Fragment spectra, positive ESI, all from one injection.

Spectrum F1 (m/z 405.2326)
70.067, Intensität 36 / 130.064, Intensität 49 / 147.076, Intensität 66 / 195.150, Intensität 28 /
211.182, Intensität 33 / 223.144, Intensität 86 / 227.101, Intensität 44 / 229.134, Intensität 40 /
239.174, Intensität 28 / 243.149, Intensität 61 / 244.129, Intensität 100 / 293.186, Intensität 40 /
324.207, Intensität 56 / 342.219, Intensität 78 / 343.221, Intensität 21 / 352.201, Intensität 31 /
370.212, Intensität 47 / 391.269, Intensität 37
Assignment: No formula scored well. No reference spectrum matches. RT 3.9 min.

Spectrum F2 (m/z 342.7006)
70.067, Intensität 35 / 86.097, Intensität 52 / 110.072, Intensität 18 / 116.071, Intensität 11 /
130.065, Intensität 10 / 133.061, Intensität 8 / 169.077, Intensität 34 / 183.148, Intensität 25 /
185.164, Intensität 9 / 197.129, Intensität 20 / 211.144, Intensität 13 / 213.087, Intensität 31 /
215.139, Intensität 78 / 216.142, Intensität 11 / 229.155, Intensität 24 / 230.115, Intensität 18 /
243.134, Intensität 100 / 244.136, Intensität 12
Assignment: By mass alone: 116.071 C5H10NO2+, 110.072 C5H8N3+, 86.097 C5H12N+. Often a marker: 110.072 (histidine immonium), 86.097 (leucine or isoleucine immonium); isomers are possible. No formula scored well. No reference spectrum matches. RT 2.9 min.

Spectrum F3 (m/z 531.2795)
86.097, Intensität 15 (C5H12N+) / 116.071, Intensität 14 (C5H10NO2+) / 127.087, Intensität 21 (C6H11N2O+) / 155.083, Intensität 26 /
227.118, Intensität 70 (C14H15N2O+) / 229.155, Intensität 68 (C11H21N2O3+) / 251.137, Intensität 18 (C11H20N2NaO3+) / 255.113, Intensität 89 (C15H15N2O2+) /
256.117, Intensität 17 / 264.074, Intensität 10 (C12H12N2O5+•) / 282.093, Intensität 11 (C20H12NO+) / 283.108, Intensität 24 (C16H15N2O3+) /
310.079, Intensität 11 / 321.144, Intensität 22 (C14H22N2NaO5+) / 348.191, Intensität 17 (C16H27N3NaO4+) / 388.221, Intensität 20 (C19H31N3NaO4+) /
434.225, Intensität 23 / 531.281, Intensität 100 (C25H40N4NaO7+ precursor)
Assignment: Ion C25H40N4NaO7+, likely [M+Na]+ of C25H40N4O7; structure open. This ion alone may not settle the call. Estimated probability 0.90. RT 3.9 min.

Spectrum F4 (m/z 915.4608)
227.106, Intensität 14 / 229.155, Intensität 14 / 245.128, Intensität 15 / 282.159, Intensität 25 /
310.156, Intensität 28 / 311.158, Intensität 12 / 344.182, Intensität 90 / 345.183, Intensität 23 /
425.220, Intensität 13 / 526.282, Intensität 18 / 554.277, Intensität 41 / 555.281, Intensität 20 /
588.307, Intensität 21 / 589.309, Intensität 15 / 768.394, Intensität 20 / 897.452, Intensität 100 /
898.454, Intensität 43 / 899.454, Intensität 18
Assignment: Mass differences fit H2O to 897.452. No formula scored well. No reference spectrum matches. RT 4.0 min.

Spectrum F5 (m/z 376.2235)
86.098, Intensität 4 / 91.054, Intensität 7 (C7H7+) / 106.065, Intensität 28 (C7H8N+) / 109.064, Intensität 3 /
118.067, Intensität 21 / 120.080, Intensität 4 / 132.078, Intensität 3 / 145.100, Intensität 6 /
174.128, Intensität 100 (C12H16N+) / 175.131, Intensität 18 / 217.134, Intensität 34 (C13H17N2O+) / 218.135, Intensität 5 /
231.150, Intensität 36 (C14H19N2O+) / 232.157, Intensität 3 / 259.144, Intensität 6 (C15H19N2O2+) / 263.139, Intensität 52 /
264.143, Intensität 8 / 376.221, Intensität 4 (C20H30N3O4+ precursor)
Assignment: Ion formula probably C20H30N3O4+. Class: Carboxylic acids and derivatives. Estimated probability 0.88. RT 3.7 min.

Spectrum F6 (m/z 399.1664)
136.039, Intensität 27 (C7H6NO2+) / 165.065, Intensität 16 / 167.062, Intensität 8 / 170.062, Intensität 7 /
177.067, Intensität 11 (C9H9N2O2+) / 185.070, Intensität 27 / 206.038, Intensität 7 / 213.066, Intensität 16 (C12H9N2O2+) /
243.002, Intensität 14 / 248.117, Intensität 8 / 259.994, Intensität 11 / 266.130, Intensität 100 (C16H16N3O+) /
267.133, Intensität 12 / 274.996, Intensität 10 / 276.005, Intensität 8 / 276.996, Intensität 36 /
288.998, Intensität 18 / 307.003, Intensität 10
Assignment: Ion C20H23N4O5+, likely [M+H]+ of C20H22N4O5; structure open. Estimated probability 0.70. RT 4.0 min.

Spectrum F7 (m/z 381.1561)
77.040, Intensität 6 / 84.077, Intensität 3 / 95.052, Intensität 14 / 105.034, Intensität 100 (C7H5O+) /
106.037, Intensität 15 / 136.040, Intensität 3 / 146.035, Intensität 9 (C7H4N3O+) / 163.061, Intensität 6 (C7H7N4O+) /
177.068, Intensität 3 / 231.125, Intensität 18 (C12H15N4O+) / 232.125, Intensität 4 / 244.168, Intensität 4 /
381.158, Intensität 34 (C20H21N4O4+ precursor)
Assignment: Ion formula probably C20H21N4O4+. Estimated probability 0.64. RT 4.1 min.
Possible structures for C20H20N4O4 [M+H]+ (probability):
  CCC(C)C(C(=O)O)N(C(=O)c1ccccc1)C(=O)c1cccc(N=[N+]=[N-])c1 (in silico) (12%)
  something else (88%)

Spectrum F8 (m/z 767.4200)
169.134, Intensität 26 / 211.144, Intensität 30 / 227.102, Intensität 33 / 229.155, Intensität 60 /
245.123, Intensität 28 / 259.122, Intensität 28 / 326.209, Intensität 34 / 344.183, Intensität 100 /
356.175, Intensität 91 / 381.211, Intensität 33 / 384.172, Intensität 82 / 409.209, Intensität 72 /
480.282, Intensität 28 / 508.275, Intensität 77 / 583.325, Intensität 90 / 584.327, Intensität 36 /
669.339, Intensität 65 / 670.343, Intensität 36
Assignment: By mass alone: 169.134 C9H17N2O+. No formula scored well. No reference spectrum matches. RT 3.8 min.

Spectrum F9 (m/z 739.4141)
70.066, Intensität 7 (C4H8N+) / 183.149, Intensität 15 (C10H19N2O+) / 211.142, Intensität 13 / 229.155, Intensität 100 (C11H21N2O3+) /
230.157, Intensität 13 / 273.136, Intensität 33 (C14H17N4O2+) / 274.138, Intensität 11 / 280.145, Intensität 3 /
301.132, Intensität 39 (C17H19NO4+•) / 302.133, Intensität 9 / 310.275, Intensität 6 (C19H36NO2+) / 386.169, Intensität 3 /
398.180, Intensität 28 / 399.186, Intensität 5 / 409.165, Intensität 3 / 439.293, Intensität 13 /
440.295, Intensität 5 / 511.280, Intensität 4
Assignment: Ion C37H55N8O8+, likely [M+H]+ of C37H54N8O8; structure open. Class: Carboxylic acids and derivatives. Estimated probability 0.82. RT 4.3 min.

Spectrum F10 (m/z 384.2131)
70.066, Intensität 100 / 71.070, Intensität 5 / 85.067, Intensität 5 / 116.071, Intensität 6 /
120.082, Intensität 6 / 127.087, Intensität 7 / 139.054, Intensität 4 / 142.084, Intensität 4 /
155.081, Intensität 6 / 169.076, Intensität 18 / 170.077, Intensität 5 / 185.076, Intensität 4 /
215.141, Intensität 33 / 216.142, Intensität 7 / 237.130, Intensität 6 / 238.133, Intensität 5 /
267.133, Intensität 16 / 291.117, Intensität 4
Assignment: By mass alone: 127.087 C6H11N2O+, 116.071 C5H10NO2+. No formula scored well. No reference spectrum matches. RT 3.6 min.

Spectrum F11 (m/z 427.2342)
86.097, Intensität 10 (C5H12N+) / 130.066, Intensität 100 (C9H8N+) / 131.068, Intensität 5 / 154.050, Intensität 15 (C7H8NO3+) /
155.060, Intensität 14 / 169.076, Intensität 34 (C11H9N2+) / 225.140, Intensität 19 (C15H17N2+) / 268.144, Intensität 6 /
269.081, Intensität 11 (C16H13O4+) / 282.160, Intensität 15 (C17H20N3O+) / 298.176, Intensität 29 (C14H24N3O4+) / 299.179, Intensität 6 /
310.157, Intensität 7 / 314.150, Intensität 31 (C17H20N3O3+) / 315.154, Intensität 6 / 321.076, Intensität 6 /
410.124, Intensität 27 / 427.234, Intensität 8 (C23H31N4O4+ precursor)
Assignment: Ion formula probably C23H31N4O4+. Estimated probability 0.51. RT 3.5 min.

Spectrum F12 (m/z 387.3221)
84.082, Intensität 43 (C5H10N+) / 85.067, Intensität 4 / 85.085, Intensität 4 / 96.082, Intensität 9 (C6H10N+) /
98.098, Intensität 7 / 114.091, Intensität 22 (C6H12NO+) / 128.071, Intensität 7 (C6H10NO2+) / 130.086, Intensität 28 (C6H12NO2+) /
142.087, Intensität 100 (C7H12NO2+) / 143.087, Intensität 7 (C11H11+) / 156.102, Intensität 16 (C8H14NO2+) / 159.113, Intensität 8 (C7H15N2O2+) /
202.105, Intensität 4 / 324.291, Intensität 61 (C20H38NO2+ loss of CH5NO2) / 325.293, Intensität 14 / 370.294, Intensität 16 /
371.296, Intensität 4 / 387.323, Intensität 35 (C21H43N2O4+ precursor)
Assignment: Ion C21H43N2O4+, likely [M+H]+ of C21H42N2O4; structure open. Class: Carboxylic acids and derivatives. Estimated probability 0.86. RT 4.2 min.
Possible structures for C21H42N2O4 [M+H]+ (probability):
  CCCCCCCCCCCCOC(=O)CCNCCCCC(N)C(=O)O (in silico) (5%)
  CCCCCCCCCCCCOC(=O)CCNC(CCCCN)C(=O)O (in silico) (5%)
  something else (90%)

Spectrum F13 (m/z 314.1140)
140.051, Intensität 5 / 167.061, Intensität 48 (C11H7N2+) / 168.065, Intensität 5 / 185.071, Intensität 100 (C11H9N2O+) /
186.075, Intensität 12 / 187.081, Intensität 3 / 195.055, Intensität 6 / 213.067, Intensität 33 (C12H9N2O2+) /
214.071, Intensität 4 / 250.097, Intensität 10 (C15H12N3O+ loss of CH2O2 + H2O) / 268.108, Intensität 10 (C15H14N3O2+ loss of CH2O2) / 269.109, Intensität 2 /
296.104, Intensität 6 (C16H14N3O3+ loss of H2O)
Assignment: [M+H]+ of C16H15N3O4; best candidate, uncertain: CC(O)C(NC(=O)c1cc2c(cn1)[nH]c1ccccc12)C(=O)O. Estimated probability 0.62. RT 3.8 min.
Possible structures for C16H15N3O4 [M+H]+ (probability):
  CC(O)C(NC(=O)c1cc2c(cn1)[nH]c1ccccc12)C(=O)O (62%)
  something else (38%)

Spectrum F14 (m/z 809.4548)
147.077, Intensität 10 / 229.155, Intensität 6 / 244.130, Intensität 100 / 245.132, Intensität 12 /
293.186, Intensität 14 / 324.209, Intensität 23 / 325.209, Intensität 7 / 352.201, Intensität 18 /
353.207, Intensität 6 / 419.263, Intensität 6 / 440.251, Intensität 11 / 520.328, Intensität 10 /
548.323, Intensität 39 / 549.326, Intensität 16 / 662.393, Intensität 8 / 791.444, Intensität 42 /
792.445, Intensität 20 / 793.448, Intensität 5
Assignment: Mass differences fit H2O to 791.444. By mass alone: 147.077 C5H11N2O3+. No formula scored well. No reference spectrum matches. RT 3.9 min.

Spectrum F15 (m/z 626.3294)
70.066, Intensität 7 (C4H8N+) / 116.071, Intensität 9 (C5H10NO2+) / 183.149, Intensität 54 (C10H19N2O+) / 184.152, Intensität 5 /
206.056, Intensität 13 (C9H8N3O3+) / 211.144, Intensität 46 (C11H19N2O2+) / 212.146, Intensität 5 / 229.154, Intensität 17 /
273.135, Intensität 100 (C14H17N4O2+) / 274.137, Intensität 13 / 301.130, Intensität 59 (C15H17N4O3+) / 302.133, Intensität 11 /
326.207, Intensität 18 (C14H26N6O3+•) / 398.184, Intensität 15 (C20H24N5O4+) / 399.184, Intensität 4 / 541.014, Intensität 5 /
623.031, Intensität 44 / 624.035, Intensität 14
Assignment: Ion C31H44N7O7+, likely [M+H]+ of C31H43N7O7; structure open. Estimated probability 0.85. RT 3.9 min.

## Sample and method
Organism or sample type: Escherichia coli
MS platform: impact HD
Preparation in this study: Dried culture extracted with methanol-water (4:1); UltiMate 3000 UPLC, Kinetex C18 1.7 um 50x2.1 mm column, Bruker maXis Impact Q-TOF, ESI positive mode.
Extract: methanol-water (4:1)
Project: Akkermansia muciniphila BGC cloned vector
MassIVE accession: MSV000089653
